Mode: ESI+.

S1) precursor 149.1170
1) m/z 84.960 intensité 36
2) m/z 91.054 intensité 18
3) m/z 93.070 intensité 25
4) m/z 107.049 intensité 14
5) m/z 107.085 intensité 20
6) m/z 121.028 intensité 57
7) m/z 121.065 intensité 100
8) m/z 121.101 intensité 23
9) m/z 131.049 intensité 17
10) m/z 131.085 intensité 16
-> Tentative composition C7H17O3+. Another ion of the same compound would help confirm this. RT = 11.7 min

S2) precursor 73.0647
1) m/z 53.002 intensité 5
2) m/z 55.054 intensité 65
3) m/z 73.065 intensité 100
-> Likely formula C4H8O ([M+H]+, ion C4H9O+). RT = 11.7 min.
Ranked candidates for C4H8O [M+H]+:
Butanone, CCC(C)=O 0.47
2-methylpropanal, CC(C)C=O 0.11
something else 0.42
Annotated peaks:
55.054 = C4H7+
73.065 = C4H9O+ precursor

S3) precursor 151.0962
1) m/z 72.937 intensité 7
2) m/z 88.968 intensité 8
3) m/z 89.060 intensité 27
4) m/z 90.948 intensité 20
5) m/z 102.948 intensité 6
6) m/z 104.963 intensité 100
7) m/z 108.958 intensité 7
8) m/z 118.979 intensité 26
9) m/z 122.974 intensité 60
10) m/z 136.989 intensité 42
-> Likely formula C6H14O4 ([M+H]+, ion C6H15O4+). Some main peaks are unassigned, so the spectrum may be mixed. RT = 11.7 min

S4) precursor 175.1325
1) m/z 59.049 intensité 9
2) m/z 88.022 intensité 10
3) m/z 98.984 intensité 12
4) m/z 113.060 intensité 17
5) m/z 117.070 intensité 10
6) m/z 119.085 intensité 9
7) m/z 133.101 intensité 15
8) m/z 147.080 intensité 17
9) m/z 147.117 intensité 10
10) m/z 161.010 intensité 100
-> Fragments with one fitting formula: 59.049 C3H7O+. No confident formula. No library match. RT = 11.7 min

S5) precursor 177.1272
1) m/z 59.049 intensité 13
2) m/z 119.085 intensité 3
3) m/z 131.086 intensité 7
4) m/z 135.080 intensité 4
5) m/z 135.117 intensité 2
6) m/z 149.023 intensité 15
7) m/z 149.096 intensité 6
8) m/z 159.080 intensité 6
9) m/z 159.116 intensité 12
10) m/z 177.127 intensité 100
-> Ion formula C12H17O+; adduct and structure open. RT = 11.7 min.
Annotated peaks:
59.049 = C3H7O+
119.085 = C9H11+
131.086 = C10H11+
135.080 = C9H11O+
135.117 = C10H15+
149.096 = C10H13O+
159.116 = C12H15+
177.127 = C12H17O+ precursor

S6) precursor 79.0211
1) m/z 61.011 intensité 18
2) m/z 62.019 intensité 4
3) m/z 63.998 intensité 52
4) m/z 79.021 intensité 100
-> [M+H]+ of C2H6OS: Dimethyl sulfoxide, C[S+](C)[O-]. RT = 11.7 min.
Ranked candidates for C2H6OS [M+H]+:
Dimethyl sulfoxide, C[S+](C)[O-] 0.90
something else 0.10
Annotated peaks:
61.011 = C2H5S+
79.021 = C2H7OS+ precursor

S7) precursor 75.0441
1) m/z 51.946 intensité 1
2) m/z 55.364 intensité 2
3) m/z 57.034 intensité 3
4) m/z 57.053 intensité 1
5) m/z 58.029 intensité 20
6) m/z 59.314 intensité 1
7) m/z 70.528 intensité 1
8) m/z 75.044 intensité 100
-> Likely formula C3H6O2 ([M+H]+, ion C3H7O2+). RT = 11.7 min

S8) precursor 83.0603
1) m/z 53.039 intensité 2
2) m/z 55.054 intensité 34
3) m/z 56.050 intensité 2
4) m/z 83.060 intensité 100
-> Likely formula C4H6N2 ([M+H]+, ion C4H7N2+). RT = 11.8 min

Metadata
Acquired on: Q Exactive HF
Study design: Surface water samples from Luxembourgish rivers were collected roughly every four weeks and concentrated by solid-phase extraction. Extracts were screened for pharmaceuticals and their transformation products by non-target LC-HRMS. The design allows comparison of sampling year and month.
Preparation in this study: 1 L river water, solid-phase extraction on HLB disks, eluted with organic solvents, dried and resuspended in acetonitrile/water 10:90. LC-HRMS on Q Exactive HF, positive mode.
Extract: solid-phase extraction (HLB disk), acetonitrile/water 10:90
Method: LC-HRMS Q Exactive HF, positive mode
Setting: river, Luxembourg monitoring
Material: river surface water
Dataset: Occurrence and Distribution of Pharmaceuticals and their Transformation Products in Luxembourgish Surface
